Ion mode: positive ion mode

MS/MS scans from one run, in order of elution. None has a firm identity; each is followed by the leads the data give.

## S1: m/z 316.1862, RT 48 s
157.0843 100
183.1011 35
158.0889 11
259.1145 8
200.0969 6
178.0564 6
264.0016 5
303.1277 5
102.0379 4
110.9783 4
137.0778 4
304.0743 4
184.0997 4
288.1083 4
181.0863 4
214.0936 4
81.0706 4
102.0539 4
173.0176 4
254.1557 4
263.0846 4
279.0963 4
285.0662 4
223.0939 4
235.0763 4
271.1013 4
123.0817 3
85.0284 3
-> Tentative formulas, best first: C14H26N3O5+ (score 0.12, explains 40%).

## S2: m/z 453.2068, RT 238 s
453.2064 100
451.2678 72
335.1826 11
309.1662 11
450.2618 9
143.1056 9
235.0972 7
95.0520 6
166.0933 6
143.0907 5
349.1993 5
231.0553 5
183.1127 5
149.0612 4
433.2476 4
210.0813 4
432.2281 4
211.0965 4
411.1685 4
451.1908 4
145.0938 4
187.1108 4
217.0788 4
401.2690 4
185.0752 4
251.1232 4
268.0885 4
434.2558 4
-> Tentative composition C21H34NaO9+. This ion alone may not settle the call.

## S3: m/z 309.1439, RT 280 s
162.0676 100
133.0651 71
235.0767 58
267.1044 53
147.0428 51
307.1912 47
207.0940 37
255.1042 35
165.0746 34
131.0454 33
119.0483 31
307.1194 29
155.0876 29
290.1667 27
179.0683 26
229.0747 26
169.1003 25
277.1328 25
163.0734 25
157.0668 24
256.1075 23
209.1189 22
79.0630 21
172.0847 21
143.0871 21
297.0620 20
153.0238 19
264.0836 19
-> By mass alone: 169.1003 C13H13+.

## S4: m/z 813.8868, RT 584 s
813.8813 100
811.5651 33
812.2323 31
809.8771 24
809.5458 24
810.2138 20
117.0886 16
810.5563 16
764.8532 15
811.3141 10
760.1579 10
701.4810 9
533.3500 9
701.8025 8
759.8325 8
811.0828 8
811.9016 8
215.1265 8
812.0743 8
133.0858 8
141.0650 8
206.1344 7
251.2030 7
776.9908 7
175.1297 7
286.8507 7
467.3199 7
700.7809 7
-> By mass alone: 141.0650 C6H9N2O2+, 133.0858 C6H13O3+. Possible markers: 133.0858 (polyethylene glycol unit).

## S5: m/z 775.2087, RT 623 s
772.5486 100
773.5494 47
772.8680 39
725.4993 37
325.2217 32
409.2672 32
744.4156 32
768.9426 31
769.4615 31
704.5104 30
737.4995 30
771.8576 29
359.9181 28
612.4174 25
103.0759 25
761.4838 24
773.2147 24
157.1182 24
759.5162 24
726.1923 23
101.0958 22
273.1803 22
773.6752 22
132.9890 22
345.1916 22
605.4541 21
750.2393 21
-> By mass alone: 103.0759 C5H11O2+, 101.0958 C6H13O+.

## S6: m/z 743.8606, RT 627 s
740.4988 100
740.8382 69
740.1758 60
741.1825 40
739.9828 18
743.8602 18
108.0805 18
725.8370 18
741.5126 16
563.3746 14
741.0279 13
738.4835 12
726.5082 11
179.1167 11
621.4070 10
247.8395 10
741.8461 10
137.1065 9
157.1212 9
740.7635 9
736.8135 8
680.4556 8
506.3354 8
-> By mass alone: 137.1065 C8H13N2+, 108.0805 C7H10N+.
